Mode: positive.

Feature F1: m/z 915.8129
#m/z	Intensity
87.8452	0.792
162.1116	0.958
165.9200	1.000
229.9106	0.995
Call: Best ion formula, uncertain: C57H107N2O6+. Another ion of the same compound would help confirm this. Much of the strong signal is not assigned to this ion.

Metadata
Organism: Homo sapiens
MS platform: Thermo Q Exactive Orbitrap
Preparation in this study: Monophasic extraction from cell plates with butanol-methanol 1:1; reversed-phase Acquity CSH C18 (100 x 2.1 mm, 1.7 um) LC, Thermo Q Exactive Orbitrap, positive mode.
Genotype: THEM6 knockout 2 (CRISPR)
Strain: 22Rv1
Material: prostate cancer cells
Extract: butanol-methanol 1:1
Sample: condition: 22rv1_T6_KO2
Project: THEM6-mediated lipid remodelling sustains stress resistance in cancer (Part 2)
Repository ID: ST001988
